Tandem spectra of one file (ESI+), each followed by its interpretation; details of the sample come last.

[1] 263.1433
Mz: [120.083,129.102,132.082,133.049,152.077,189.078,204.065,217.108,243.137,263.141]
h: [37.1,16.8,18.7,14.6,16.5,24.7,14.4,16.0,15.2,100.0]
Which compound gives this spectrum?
The ion is C11H23N2O3S+. A better scan would help confirm this. RT 122 s.

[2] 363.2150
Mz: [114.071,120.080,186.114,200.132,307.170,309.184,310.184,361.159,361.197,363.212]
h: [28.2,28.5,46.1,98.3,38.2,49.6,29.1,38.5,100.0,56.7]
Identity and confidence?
Tentative composition C16H31N2O7+. A better scan would help confirm this. RT 122 s.

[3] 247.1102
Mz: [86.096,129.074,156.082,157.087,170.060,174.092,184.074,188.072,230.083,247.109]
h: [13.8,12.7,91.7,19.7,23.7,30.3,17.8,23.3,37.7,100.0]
assignment: [null,null,"C11H10N+",null,"C11H8NO+","C11H12NO+",null,"C11H10NO2+","C13H12NO3+","C13H15N2O3+ precursor"]
Best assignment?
Tentative composition C13H15N2O3+. A better scan would help confirm this. Confidence 0.89. RT 123 s.

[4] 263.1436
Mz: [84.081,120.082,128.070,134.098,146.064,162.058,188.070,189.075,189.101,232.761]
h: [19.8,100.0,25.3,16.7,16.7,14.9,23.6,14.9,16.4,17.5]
assignment: ["C5H10N+","C8H10N+","C6H10NO2+","C9H12N+","C6H12NOS+","C6H12NO2S+",null,null,null,null]
Which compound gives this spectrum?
Tentatively Leu-met, CSCCC(NC(=O)C(N)CC(C)C)C(=O)O or a related isomer (C11H22N2O3S, [M+H]+). A better scan would help confirm this. Confidence 0.70. RT 123 s.
Candidates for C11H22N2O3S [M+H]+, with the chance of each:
- 0.23 Leu-met, CSCCC(NC(=O)C(N)CC(C)C)C(=O)O
- 0.06 H-Ile-Met-OH, CCC(C)C(N)C(=O)NC(CCSC)C(=O)O
- 0.71 not listed

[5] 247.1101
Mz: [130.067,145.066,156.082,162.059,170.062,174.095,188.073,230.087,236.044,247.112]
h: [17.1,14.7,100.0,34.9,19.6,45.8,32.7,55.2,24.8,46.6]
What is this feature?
The ion is C13H15N2O3+. A better scan would help confirm this. RT 124 s.

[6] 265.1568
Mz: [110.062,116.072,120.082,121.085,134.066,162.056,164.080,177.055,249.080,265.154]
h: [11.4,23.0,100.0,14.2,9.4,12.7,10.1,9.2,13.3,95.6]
assignment: [null,"C5H10NO2+","C8H10N+",null,null,"C9H8NO2+",null,"C10H9O3+",null,"C14H21N2O3+ precursor"]
Annotation?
Ion C14H21N2O3+, likely [M+H]+ of C14H20N2O3; structure open. Class: Carboxylic acids and derivatives. Confidence 0.81. RT 124 s.

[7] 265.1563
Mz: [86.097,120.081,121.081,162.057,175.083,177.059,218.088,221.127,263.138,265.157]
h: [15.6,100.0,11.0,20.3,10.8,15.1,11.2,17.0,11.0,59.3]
assignment: ["C5H12N+","C8H10N+",null,"C9H8NO2+",null,null,null,"C12H17N2O2+",null,"C14H21N2O3+ precursor"]
Annotation?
Tentative composition C14H21N2O3+. Confidence 0.58. RT 127 s.
Candidates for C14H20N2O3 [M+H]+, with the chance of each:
- 0.18 Phenylalanylvaline, CC(C)C(NC(=O)C(N)Cc1ccccc1)C(=O)O
- 0.82 not listed

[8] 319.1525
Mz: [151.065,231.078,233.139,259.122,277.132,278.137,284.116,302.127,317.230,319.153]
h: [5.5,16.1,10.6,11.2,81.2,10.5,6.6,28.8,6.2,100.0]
assignment: [null,"C12H11N2O3+","C12H17N4O+","C13H15N4O2+","C13H17N4O3+",null,"C14H14N5O2+","C14H16N5O3+",null,"C14H19N6O3+ precursor"]
What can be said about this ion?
Tentative composition C14H19N6O3+. Confidence 0.77. RT 128 s.

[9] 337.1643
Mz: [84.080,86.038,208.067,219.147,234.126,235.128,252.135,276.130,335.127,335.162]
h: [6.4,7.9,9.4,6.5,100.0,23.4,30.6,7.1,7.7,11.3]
assignment: ["C5H10N+",null,null,null,"C12H16N3O2+",null,"C12H18N3O3+",null,null,null]
Best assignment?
Tentative composition C14H21N6O4+. Another ion of the same compound would help confirm this. Confidence 0.62. RT 128 s.

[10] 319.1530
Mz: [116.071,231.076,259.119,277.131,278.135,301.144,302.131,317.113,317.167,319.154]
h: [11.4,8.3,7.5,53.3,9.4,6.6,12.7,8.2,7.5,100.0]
assignment: ["C5H10NO2+","C12H11N2O3+","C13H15N4O2+","C13H17N4O3+",null,"C14H17N6O2+",null,null,null,"C14H19N6O3+ precursor"]
Which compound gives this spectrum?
Tentative composition C14H19N6O3+. A better scan would help confirm this. Confidence 0.75. RT 129 s.

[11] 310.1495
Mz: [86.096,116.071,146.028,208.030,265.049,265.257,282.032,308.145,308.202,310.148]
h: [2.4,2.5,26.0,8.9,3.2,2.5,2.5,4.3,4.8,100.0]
assignment: ["C5H12N+","C5H10NO2+","C5H8NO2S+",null,null,null,null,null,null,"C16H24NO3S+ precursor"]
What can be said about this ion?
Ion C16H24NO3S+, likely [M+H]+ of C16H23NO3S; structure open. A better scan would help confirm this. Confidence 0.72. RT 129 s.

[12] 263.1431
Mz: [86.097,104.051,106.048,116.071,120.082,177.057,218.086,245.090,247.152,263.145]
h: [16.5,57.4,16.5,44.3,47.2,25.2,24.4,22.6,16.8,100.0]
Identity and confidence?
The ion is C11H23N2O3S+. A better scan would help confirm this. RT 129 s.

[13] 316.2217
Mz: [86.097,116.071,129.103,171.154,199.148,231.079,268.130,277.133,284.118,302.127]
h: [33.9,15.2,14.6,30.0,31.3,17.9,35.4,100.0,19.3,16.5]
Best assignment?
Tentative composition C15H30N3O4+. A better scan would help confirm this. Some main peaks are unassigned, so the spectrum may be mixed. RT 130 s.

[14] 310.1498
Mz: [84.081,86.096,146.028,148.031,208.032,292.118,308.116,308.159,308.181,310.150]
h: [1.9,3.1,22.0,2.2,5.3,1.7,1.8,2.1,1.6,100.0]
assignment: ["C5H10N+","C5H12N+","C5H8NO2S+",null,null,null,null,null,null,"C16H24NO3S+ precursor"]
What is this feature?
Ion C16H24NO3S+, likely [M+H]+ of C16H23NO3S; structure open. A better scan would help confirm this. Confidence 0.72. RT 130 s.

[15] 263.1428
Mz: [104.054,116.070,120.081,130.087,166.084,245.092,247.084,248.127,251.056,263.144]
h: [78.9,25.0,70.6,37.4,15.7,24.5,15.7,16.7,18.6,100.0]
assignment: ["C4H10NS+","C5H10NO2+","C8H10N+","C6H12NO2+",null,null,null,null,null,"C11H23N2O3S+ precursor"]
What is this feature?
Tentatively Leu-met, CSCCC(NC(=O)C(N)CC(C)C)C(=O)O or a related isomer (C11H22N2O3S, [M+H]+). A better scan would help confirm this. Confidence 0.69. RT 130 s.
Candidates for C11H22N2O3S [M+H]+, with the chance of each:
- 0.23 Leu-met, CSCCC(NC(=O)C(N)CC(C)C)C(=O)O
- 0.06 H-Ile-Met-OH, CCC(C)C(N)C(=O)NC(CCSC)C(=O)O
- 0.71 not listed

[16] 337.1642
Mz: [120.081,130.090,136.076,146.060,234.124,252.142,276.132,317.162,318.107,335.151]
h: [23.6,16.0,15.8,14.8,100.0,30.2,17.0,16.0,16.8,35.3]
assignment: ["C8H10N+",null,"C8H10NO+","C9H8NO+","C12H16N3O2+",null,null,null,null,null]
Best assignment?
Tentative composition C14H21N6O4+. Another ion of the same compound would help confirm this. Confidence 0.58. RT 131 s.

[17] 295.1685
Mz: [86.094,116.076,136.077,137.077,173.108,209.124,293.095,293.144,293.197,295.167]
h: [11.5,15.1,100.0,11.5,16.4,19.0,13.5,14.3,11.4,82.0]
assignment: [null,null,"C8H10NO+",null,"C11H13N2+",null,null,null,null,"C15H23N2O4+ precursor"]
Identity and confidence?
Ion C15H23N2O4+, likely [M+H]+ of C15H22N2O4; structure open. Class: Carboxylic acids and derivatives. A better scan would help confirm this. Confidence 0.90. RT 131 s.

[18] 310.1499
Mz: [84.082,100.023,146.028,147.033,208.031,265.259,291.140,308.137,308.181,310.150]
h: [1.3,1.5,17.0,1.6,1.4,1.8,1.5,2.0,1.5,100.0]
assignment: ["C5H10N+","C4H6NS+","C5H8NO2S+",null,null,null,null,null,null,"C16H24NO3S+ precursor"]
What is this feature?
Ion C16H24NO3S+, likely [M+H]+ of C16H23NO3S; structure open. A better scan would help confirm this. Confidence 0.70. RT 131 s.

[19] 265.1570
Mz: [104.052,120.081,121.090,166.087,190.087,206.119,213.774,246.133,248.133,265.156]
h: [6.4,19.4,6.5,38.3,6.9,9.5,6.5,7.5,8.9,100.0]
assignment: [null,"C8H10N+",null,"C9H12NO2+","C11H12NO2+","C12H16NO2+",null,null,null,"C14H21N2O3+ precursor"]
What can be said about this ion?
Ion C14H21N2O3+, likely [M+H]+ of C14H20N2O3; structure open. A better scan would help confirm this. Confidence 0.76. RT 131 s.
Candidates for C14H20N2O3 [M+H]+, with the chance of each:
- 0.09 2-(5-aminopentanoylamino)-3-phenylpropanoic acid, NCCCCC(=O)NC(Cc1ccccc1)C(=O)O
- 0.03 2-[(4-amino-3-methylbutanoyl)amino]-3-phenylpropanoic acid, CC(CN)CC(=O)NC(Cc1ccccc1)C(=O)O (in silico)
- 0.88 not listed

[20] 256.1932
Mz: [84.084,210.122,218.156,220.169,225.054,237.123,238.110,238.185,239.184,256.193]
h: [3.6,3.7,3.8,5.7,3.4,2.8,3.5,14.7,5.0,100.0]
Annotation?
Tentative composition C14H26NO3+. A better scan would help confirm this. RT 131 s.

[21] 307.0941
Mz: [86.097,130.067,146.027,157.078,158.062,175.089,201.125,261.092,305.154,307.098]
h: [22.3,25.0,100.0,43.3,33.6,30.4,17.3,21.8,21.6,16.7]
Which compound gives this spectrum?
Low-mass fragments fit 130.067 C9H8N+, 86.097 C5H12N+. Possible markers: 130.067 (indole methylene), 86.097 (leucine or isoleucine immonium). RT 132 s.

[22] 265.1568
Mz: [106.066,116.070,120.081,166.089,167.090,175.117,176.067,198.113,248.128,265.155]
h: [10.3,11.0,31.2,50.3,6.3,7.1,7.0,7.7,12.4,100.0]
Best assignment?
The ion is C14H21N2O3+. A better scan would help confirm this. RT 132 s.

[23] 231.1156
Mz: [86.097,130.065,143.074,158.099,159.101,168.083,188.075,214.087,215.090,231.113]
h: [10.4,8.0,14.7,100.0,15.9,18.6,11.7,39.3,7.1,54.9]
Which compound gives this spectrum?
The ion is C13H15N2O2+. A better scan would help confirm this. Some main peaks are unassigned, so the spectrum may be mixed. RT 133 s.

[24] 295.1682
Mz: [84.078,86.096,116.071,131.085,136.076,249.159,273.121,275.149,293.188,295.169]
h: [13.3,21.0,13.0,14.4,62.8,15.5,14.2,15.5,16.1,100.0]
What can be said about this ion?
The ion is C15H23N2O4+. A better scan would help confirm this. RT 133 s.

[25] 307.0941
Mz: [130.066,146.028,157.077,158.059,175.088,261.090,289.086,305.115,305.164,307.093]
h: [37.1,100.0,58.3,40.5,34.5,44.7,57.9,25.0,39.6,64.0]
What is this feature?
Candidate ion formulas, none certain: C11H19N2O6S+ (score 0.14, explains 75%). Neutral losses: CH2O2 to 261.090. Low-mass fragments fit 130.066 C9H8N+. Possible markers: 130.066 (indole methylene). RT 133 s.

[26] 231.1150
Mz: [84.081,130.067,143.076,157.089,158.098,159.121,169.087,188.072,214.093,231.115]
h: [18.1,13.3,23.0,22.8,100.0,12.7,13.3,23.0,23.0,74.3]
assignment: ["C5H10N+",null,null,null,"C11H12N+",null,null,"C11H10NO2+",null,"C13H15N2O2+ precursor"]
What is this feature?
Tentative composition C13H15N2O2+. Confidence 0.84. RT 134 s.
Candidates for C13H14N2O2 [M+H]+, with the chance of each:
- 0.10 N-[2-(2-methyl-1H-indol-3-yl)ethyl]-2-oxoacetamide, Cc1[nH]c2ccccc2c1CCNC(=O)C=O
- 0.06 Tetrahydroharman-3-carboxylic acid, CC1NC(C(=O)O)Cc2c1[nH]c1ccccc21
- 0.84 not listed

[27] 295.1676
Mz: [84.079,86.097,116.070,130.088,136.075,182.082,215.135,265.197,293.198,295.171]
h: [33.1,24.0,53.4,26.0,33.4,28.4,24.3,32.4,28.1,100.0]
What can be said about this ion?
Low-mass fragments fit 130.088 C6H12NO2+, 116.070 C5H10NO2+, 86.097 C5H12N+. Possible markers: 86.097 (leucine or isoleucine immonium). RT 134 s.

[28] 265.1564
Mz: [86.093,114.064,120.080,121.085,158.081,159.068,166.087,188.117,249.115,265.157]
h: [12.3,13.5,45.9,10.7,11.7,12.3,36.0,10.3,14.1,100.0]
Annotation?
The ion is C14H21N2O3+. A better scan would help confirm this. RT 135 s.

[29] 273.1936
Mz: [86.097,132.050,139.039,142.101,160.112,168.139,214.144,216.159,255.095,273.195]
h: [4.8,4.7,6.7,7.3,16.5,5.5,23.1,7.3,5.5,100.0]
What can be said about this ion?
The ion is C12H25N4O3+. A better scan would help confirm this. RT 136 s.

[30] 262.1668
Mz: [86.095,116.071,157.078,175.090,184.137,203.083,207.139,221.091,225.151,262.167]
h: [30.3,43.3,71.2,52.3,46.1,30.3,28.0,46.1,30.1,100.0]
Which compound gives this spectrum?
The ion is C12H24NO5+. A better scan would help confirm this. Some main peaks are unassigned, so the spectrum may be mixed. RT 136 s.

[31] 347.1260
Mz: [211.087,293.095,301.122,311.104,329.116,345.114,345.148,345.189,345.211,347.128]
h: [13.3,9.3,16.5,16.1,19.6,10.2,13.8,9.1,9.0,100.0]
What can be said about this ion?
Tentative composition C17H19N2O6+. A better scan would help confirm this. RT 137 s.

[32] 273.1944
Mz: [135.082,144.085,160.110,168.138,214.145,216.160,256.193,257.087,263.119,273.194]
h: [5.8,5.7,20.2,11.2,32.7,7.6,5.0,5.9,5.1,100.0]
assignment: ["C9H11O+",null,null,null,"C11H20NO3+","C11H22NO3+",null,null,null,"C12H25N4O3+ precursor"]
What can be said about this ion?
Ion C12H25N4O3+, likely [M+H]+ of C12H24N4O3; structure open. A better scan would help confirm this. Confidence 0.90. RT 137 s.
Candidates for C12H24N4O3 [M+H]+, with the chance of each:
- 0.15 CCC(C)C(NC(=O)CCCCNC(=N)N)C(=O)O (in silico)
- 0.04 CC(C)CC(NC(=O)CCCCNC(=N)N)C(=O)O (in silico)
- 0.81 not listed

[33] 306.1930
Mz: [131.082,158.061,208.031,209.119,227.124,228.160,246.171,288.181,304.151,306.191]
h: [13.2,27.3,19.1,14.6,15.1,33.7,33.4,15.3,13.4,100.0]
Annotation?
Neutral losses: H2O to 288.181, C2H4O2 to 246.171. RT 137 s.

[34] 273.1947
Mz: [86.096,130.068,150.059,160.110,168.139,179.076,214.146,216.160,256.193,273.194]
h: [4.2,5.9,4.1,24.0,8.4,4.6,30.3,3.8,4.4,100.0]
assignment: ["C5H12N+",null,null,null,"C10H18NO+",null,"C11H20NO3+","C11H22NO3+",null,"C12H25N4O3+ precursor"]
What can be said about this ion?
Ion C12H25N4O3+, likely [M+H]+ of C12H24N4O3; structure open. A better scan would help confirm this. Confidence 0.89. RT 138 s.
Candidates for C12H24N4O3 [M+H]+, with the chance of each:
- 0.10 CCC(C)C(NC(=O)CCCCNC(=N)N)C(=O)O (in silico)
- 0.06 CC(C)CC(NC(=O)CCCCNC(=N)N)C(=O)O (in silico)
- 0.84 not listed

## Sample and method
Organism or sample type: Mus musculus
Acquired on: maXis
Study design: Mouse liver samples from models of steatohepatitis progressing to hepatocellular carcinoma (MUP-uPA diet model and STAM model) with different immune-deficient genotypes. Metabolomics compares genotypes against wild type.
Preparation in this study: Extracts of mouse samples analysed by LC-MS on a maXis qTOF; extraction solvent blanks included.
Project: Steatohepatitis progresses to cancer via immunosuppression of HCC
Keywords: HCC, NAFLD, NASH
